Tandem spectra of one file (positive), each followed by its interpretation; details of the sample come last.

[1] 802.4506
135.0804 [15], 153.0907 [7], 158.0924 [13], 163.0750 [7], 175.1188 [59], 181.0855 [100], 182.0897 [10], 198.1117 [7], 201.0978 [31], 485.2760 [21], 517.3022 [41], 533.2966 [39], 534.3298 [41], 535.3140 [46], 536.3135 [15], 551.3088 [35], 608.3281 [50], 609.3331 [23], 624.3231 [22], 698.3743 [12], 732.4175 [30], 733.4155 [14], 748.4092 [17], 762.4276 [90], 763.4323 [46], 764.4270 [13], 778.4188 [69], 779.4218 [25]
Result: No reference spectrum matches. Formula: undetermined. Fragments with one fitting formula: 158.0924 C6H12N3O2+. Observed at 12.3 min.

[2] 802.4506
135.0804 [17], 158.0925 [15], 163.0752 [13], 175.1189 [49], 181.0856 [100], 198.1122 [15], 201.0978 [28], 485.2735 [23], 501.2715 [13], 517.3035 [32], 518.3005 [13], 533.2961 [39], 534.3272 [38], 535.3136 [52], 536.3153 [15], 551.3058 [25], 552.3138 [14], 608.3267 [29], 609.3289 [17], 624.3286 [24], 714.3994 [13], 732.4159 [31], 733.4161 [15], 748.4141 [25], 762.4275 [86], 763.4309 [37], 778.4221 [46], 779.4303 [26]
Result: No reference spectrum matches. Formula: undetermined. Fragments with one fitting formula: 158.0925 C6H12N3O2+. Observed at 12.3 min.

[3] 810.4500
125.0961 [7] "C8H13O+", 135.0803 [19] "C9H11O+", 153.0905 [8] "C9H13O2+", 175.1189 [38] "C6H15N4O2+", 180.1012 [8], 181.0857 [100] "C10H13O3+", 182.0892 [7], 198.1126 [13] "C10H16NO3+", 215.1125 [12], 309.1546 [16] "C13H25O8+", 467.2623 [8] "C20H39N2O10+", 485.2729 [23] "C20H41N2O11+", 517.3027 [30], 518.3063 [7], 534.3261 [19] "C21H48N3O12+", 535.3126 [20], 608.3272 [16] "C28H50NO13+", 732.4120 [8] "C38H58N3O11+ loss of CH6N2O2", 760.4156 [40] "C38H58N5O11+ loss of CH6O2", 761.4119 [19], 762.4196 [43], 763.4250 [18], 764.4120 [7] "C37H58N5O12+ loss of C2H6O", 777.4378 [15], 778.4194 [54], 779.4280 [23], 792.4330 [7], 793.4322 [8]
Result: Ion C39H64N5O13+, likely [M+H]+ of C39H63N5O13; structure open. Confidence 0.77. Observed at 12.3 min.
Ranked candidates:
11% 21,22-dihydroxyonnamide A3, C=C1CC(OC)(C(O)C(=O)NC2OCOC3C2OC(CC(O)CCCC(O)C(O)C=CC=CC(=O)NC(CCCNC(=N)N)C(=O)O)C(C)(C)C3OC)OC(C)C1C as [M+H-H2O]+
3% C=C1CC(OC)(C(O)C(=O)NC2OCOC3C2OC(CC(O)CCCC2OC2C=CC=CC(=O)NC(CCCNC(=N)N)C(=O)O)C(C)(C)C3OC)OC(C)C1C as [M+H]+ (in silico)
86% not listed

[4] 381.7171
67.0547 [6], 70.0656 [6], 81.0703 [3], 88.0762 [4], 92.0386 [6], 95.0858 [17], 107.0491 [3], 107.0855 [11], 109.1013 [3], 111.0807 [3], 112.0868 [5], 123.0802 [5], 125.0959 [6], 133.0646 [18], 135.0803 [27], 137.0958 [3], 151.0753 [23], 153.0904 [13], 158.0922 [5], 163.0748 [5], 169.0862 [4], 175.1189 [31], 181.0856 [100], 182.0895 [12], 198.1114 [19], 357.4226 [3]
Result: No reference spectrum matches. Formula: undetermined. Fragments with one fitting formula: 107.0855 C8H11+, 95.0858 C7H11+, 70.0656 C4H8N+, 67.0547 C5H7+. Observed at 12.3 min.

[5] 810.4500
125.0961 [6] "C8H13O+", 135.0803 [11] "C9H11O+", 153.0907 [6] "C9H13O2+", 158.0921 [5] "C6H12N3O2+", 163.0751 [5] "C10H11O2+", 175.1188 [26] "C6H15N4O2+", 180.1015 [11] "C10H14NO2+", 181.0856 [100] "C10H13O3+", 182.0897 [11], 198.1118 [11] "C8H14N4O2+•", 309.1543 [4] "C13H25O8+", 485.2753 [16], 517.3002 [16], 518.2951 [4], 534.3252 [6] "C21H48N3O12+", 535.3112 [20], 608.3277 [16] "C28H50NO13+", 714.3977 [5] "C38H56N3O10+ loss of CH8N2O3", 732.4156 [6], 760.4049 [26], 761.4150 [6], 762.4220 [25], 763.4146 [11] "C38H59N4O12+ loss of CH5NO", 764.4092 [4] "C37H58N5O12+ loss of C2H6O", 777.4392 [6], 778.4228 [30] "C38H60N5O12+ loss of CH4O", 779.4221 [11], 792.4132 [5]
Result: Ion C39H64N5O13+, likely [M+H]+ of C39H63N5O13; structure open. Confidence 0.76. Observed at 12.3 min.
Ranked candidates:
11% 21,22-dihydroxyonnamide A3, C=C1CC(OC)(C(O)C(=O)NC2OCOC3C2OC(CC(O)CCCC(O)C(O)C=CC=CC(=O)NC(CCCNC(=N)N)C(=O)O)C(C)(C)C3OC)OC(C)C1C as [M+H-H2O]+
3% C=C1CC(OC)(C(O)C(=O)NC2OCOC3C2OC(CC(O)CCCC2OC2C=CC=CC(=O)NC(CCCNC(=N)N)C(=O)O)C(C)(C)C3OC)OC(C)C1C as [M+H]+ (in silico)
86% not listed

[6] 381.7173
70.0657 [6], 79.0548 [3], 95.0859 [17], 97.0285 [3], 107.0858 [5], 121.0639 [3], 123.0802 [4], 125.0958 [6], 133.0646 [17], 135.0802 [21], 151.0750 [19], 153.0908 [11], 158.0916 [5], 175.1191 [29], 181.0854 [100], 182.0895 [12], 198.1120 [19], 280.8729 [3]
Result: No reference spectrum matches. Formula: undetermined. Fragments with one fitting formula: 95.0859 C7H11+, 70.0657 C4H8N+. Observed at 12.3 min.

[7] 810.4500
112.0870 [6] "C5H10N3+", 125.0966 [5] "C8H13O+", 135.0804 [15] "C9H11O+", 153.0907 [7] "C9H13O2+", 158.0923 [4] "C6H12N3O2+", 163.0747 [6], 175.1189 [25] "C6H15N4O2+", 180.1012 [6], 181.0856 [100] "C10H13O3+", 182.0890 [13], 198.1127 [5] "C10H16NO3+", 215.1129 [4], 309.1555 [4], 485.2721 [6] "C20H41N2O11+", 517.2977 [14] "C21H45N2O12+", 531.2828 [4], 534.3242 [6] "C21H48N3O12+", 535.3103 [13], 547.2784 [4], 608.3273 [7] "C28H50NO13+", 730.3987 [5], 732.4170 [6], 748.4088 [5], 760.4122 [15] "C38H58N5O11+ loss of CH6O2", 761.4178 [5], 762.4213 [17], 778.4266 [18] "C38H60N5O12+ loss of CH4O", 779.4223 [7]
Result: Ion C39H64N5O13+, likely [M+H]+ of C39H63N5O13; structure open. Confidence 0.76. Observed at 12.3 min.
Ranked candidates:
11% 21,22-dihydroxyonnamide A3, C=C1CC(OC)(C(O)C(=O)NC2OCOC3C2OC(CC(O)CCCC(O)C(O)C=CC=CC(=O)NC(CCCNC(=N)N)C(=O)O)C(C)(C)C3OC)OC(C)C1C as [M+H-H2O]+
3% C=C1CC(OC)(C(O)C(=O)NC2OCOC3C2OC(CC(O)CCCC2OC2C=CC=CC(=O)NC(CCCNC(=N)N)C(=O)O)C(C)(C)C3OC)OC(C)C1C as [M+H]+ (in silico)
86% not listed

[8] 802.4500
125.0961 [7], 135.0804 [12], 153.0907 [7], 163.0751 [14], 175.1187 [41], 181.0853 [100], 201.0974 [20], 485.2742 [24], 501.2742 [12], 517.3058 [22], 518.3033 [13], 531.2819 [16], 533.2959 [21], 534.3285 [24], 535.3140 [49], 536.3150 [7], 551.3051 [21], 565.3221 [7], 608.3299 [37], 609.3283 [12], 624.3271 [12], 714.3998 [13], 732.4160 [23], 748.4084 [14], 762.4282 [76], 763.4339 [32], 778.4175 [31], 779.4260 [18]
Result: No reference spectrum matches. Formula: undetermined. Observed at 12.3 min.

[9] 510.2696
81.0703 [7] "C6H9+", 85.0653 [18] "C5H9O+", 93.0705 [8] "C7H9+", 95.0859 [28] "C7H11+", 107.0853 [10] "C8H11+", 121.0649 [7] "C8H9O+", 123.0803 [16] "C8H11O+", 125.0958 [8] "C8H13O+", 133.0648 [18] "C9H9O+", 135.0805 [34] "C9H11O+", 137.0957 [8] "C9H13O+", 139.0750 [9] "C8H11O2+", 151.0752 [41] "C9H11O2+", 153.0907 [21] "C9H13O2+", 163.0750 [22] "C10H11O2+", 179.0697 [39], 180.1015 [28] "C10H14NO2+", 181.0858 [84] "C10H13O3+", 192.1017 [8] "C11H14NO2+", 196.0961 [7], 197.0806 [100] "C10H13O4+", 198.1117 [8], 208.0959 [6], 214.1065 [10], 266.1737 [21], 282.1683 [10], 430.2193 [6], 462.2455 [6]
Result: Best ion formula, uncertain: C26H40NO9+. Confidence 0.78. Observed at 12.3 min.

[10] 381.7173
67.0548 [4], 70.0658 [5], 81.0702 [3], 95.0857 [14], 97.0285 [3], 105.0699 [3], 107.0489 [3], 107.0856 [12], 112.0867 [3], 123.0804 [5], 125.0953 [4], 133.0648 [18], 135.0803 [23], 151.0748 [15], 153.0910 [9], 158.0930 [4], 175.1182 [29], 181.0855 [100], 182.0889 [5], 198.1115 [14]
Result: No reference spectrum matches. Formula: undetermined. Fragments with one fitting formula: 107.0856 C8H11+, 95.0857 C7H11+. Observed at 12.3 min.

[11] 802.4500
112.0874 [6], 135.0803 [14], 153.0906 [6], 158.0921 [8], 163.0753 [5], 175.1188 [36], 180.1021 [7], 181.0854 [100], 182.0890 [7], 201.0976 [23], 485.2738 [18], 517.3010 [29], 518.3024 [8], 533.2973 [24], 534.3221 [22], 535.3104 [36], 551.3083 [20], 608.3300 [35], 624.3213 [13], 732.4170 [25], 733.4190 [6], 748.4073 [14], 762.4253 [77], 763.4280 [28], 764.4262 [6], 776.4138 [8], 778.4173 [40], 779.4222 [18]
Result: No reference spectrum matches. Formula: undetermined. Fragments with one fitting formula: 158.0921 C6H12N3O2+, 112.0874 C5H10N3+. Observed at 12.3 min.

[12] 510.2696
67.0550 [6] "C5H7+", 85.0652 [19] "C5H9O+", 92.0458 [17], 95.0859 [20] "C7H11+", 107.0857 [10] "C8H11+", 109.0651 [9] "C7H9O+", 111.0802 [7] "C7H11O+", 123.0803 [18] "C8H11O+", 133.0650 [7] "C9H9O+", 135.0803 [29] "C9H11O+", 139.0752 [8] "C8H11O2+", 151.0748 [41] "C9H11O2+", 153.0906 [10] "C9H13O2+", 163.0746 [10], 167.0704 [6] "C9H11O3+", 169.0846 [7], 179.0693 [44], 180.1016 [29] "C10H14NO2+", 181.0853 [76], 192.1013 [10], 196.0956 [9], 197.0804 [100] "C10H13O4+", 198.0842 [8], 198.1123 [6] "C10H16NO3+", 214.1066 [7], 252.1598 [8] "C14H22NO3+", 266.1741 [25], 430.2199 [7]
Result: Best ion formula, uncertain: C26H40NO9+. Confidence 0.78. Observed at 12.3 min.

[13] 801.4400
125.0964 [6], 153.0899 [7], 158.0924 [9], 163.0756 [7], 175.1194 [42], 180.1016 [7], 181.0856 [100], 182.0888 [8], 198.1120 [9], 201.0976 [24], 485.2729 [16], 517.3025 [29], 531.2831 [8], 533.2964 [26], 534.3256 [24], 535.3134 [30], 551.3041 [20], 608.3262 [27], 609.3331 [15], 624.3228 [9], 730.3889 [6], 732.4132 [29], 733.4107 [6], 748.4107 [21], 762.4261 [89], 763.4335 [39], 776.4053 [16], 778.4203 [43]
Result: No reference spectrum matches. Formula: undetermined. Fragments with one fitting formula: 158.0924 C6H12N3O2+, 125.0964 C8H13O+. Observed at 12.3 min.

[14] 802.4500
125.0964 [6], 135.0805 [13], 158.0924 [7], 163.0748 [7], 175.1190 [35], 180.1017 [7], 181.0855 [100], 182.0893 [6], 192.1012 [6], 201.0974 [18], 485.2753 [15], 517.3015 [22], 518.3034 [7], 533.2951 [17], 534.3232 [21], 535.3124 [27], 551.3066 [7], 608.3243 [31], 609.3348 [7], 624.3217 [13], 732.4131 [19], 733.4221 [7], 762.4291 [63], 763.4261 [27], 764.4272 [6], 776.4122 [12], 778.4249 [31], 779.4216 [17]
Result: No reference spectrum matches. Formula: undetermined. Fragments with one fitting formula: 158.0924 C6H12N3O2+, 125.0964 C8H13O+. Observed at 12.3 min.

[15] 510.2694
67.0547 [7] "C5H7+", 85.0651 [20] "C5H9O+", 95.0493 [7] "C6H7O+", 95.0859 [16] "C7H11+", 99.0439 [6] "C5H7O2+", 107.0856 [24] "C8H11+", 123.0805 [11] "C8H11O+", 125.0959 [6] "C8H13O+", 133.0645 [11] "C9H9O+", 135.0803 [26] "C9H11O+", 139.0744 [6], 149.0955 [7] "C10H13O+", 151.0751 [43] "C9H11O2+", 153.0905 [18] "C9H13O2+", 163.0745 [10], 165.0908 [8] "C10H13O2+", 179.0699 [53] "C10H11O3+", 180.1016 [39] "C10H14NO2+", 181.0856 [67] "C10H13O3+", 182.0887 [6], 192.1017 [22] "C11H14NO2+", 196.0958 [8], 197.0807 [100] "C10H13O4+", 198.0838 [6], 198.1112 [29], 214.1061 [6], 252.1574 [8], 266.1744 [21]
Result: Best ion formula, uncertain: C26H40NO9+. Confidence 0.78. Observed at 12.4 min.

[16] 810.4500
112.0873 [4] "C5H10N3+", 125.0962 [5] "C8H13O+", 135.0804 [10] "C9H11O+", 153.0905 [4] "C9H13O2+", 163.0751 [5] "C10H11O2+", 175.1184 [20], 180.1018 [5] "C10H14NO2+", 181.0856 [100] "C10H13O3+", 182.0892 [15], 198.1126 [10] "C10H16NO3+", 215.1126 [4], 500.2630 [4], 516.2693 [3], 516.7788 [4], 517.3013 [9], 534.3251 [4] "C21H48N3O12+", 535.3099 [11] "C21H47N2O13+", 608.3334 [12] "C29H46N5O9+", 655.3581 [4], 730.3962 [5] "C38H56N3O11+ loss of CH8N2O2", 732.4100 [5] "C38H58N3O11+ loss of CH6N2O2", 760.4127 [10] "C38H58N5O11+ loss of CH6O2", 762.4257 [24], 763.4205 [17], 776.4167 [3], 778.4241 [4]
Result: Ion C39H64N5O13+, likely [M+H]+ of C39H63N5O13; structure open. This scan alone may not settle the call. Confidence 0.71. Observed at 12.4 min.

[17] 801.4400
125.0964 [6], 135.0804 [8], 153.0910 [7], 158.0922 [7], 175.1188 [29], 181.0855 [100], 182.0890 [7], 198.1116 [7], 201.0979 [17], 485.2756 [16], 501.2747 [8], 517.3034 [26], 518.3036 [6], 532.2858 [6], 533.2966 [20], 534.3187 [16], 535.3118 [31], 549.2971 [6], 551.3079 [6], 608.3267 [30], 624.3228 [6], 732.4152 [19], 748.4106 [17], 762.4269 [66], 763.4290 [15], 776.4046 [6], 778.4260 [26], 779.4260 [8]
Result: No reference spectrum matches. Formula: undetermined. Fragments with one fitting formula: 158.0922 C6H12N3O2+, 125.0964 C8H13O+. Observed at 12.4 min.

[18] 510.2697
85.0653 [10] "C5H9O+", 93.0704 [10] "C7H9+", 95.0859 [11] "C7H11+", 97.0652 [8] "C6H9O+", 107.0855 [23] "C8H11+", 109.0653 [8] "C7H9O+", 123.0805 [8] "C8H11O+", 125.0959 [10] "C8H13O+", 133.0649 [12] "C9H9O+", 135.0802 [12] "C9H11O+", 137.0958 [9] "C9H13O+", 139.0749 [12] "C8H11O2+", 149.0953 [11], 151.0750 [35] "C9H11O2+", 153.0907 [8] "C9H13O2+", 163.0747 [23], 165.0908 [9] "C10H13O2+", 179.0696 [49], 180.1017 [68] "C10H14NO2+", 181.0855 [100] "C10H13O3+", 182.0889 [9], 192.1014 [31], 197.0806 [92] "C10H13O4+", 198.1124 [34] "C10H16NO3+", 214.1067 [21], 252.1591 [10] "C14H22NO3+", 462.2487 [20] "C25H36NO7+ loss of CH4O2", 492.2567 [12]
Result: Best ion formula, uncertain: C26H40NO9+. Confidence 0.78. Observed at 12.4 min.

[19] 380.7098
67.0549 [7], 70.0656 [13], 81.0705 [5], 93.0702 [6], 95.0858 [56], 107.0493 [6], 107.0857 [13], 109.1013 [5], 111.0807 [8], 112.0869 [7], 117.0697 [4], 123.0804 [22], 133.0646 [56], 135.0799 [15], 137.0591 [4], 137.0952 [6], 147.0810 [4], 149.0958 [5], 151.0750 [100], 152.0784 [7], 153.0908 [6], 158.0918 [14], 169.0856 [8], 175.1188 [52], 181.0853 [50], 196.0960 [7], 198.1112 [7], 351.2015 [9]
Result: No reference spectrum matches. Formula: undetermined. Fragments with one fitting formula: 112.0869 C5H10N3+, 111.0807 C7H11O+, 107.0857 C8H11+, 107.0493 C7H7O+, 95.0858 C7H11+, 93.0702 C7H9+, 81.0705 C6H9+, 70.0656 C4H8N+, 67.0549 C5H7+. Observed at 12.4 min.

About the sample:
Mass spectrometer: Q Exactive
Preparation in this study: Purified compounds analysed on a Q Exactive mass spectrometer.
Run type: standard
Method: Q Exactive
Study: Theonella swinhoei standards
Accession: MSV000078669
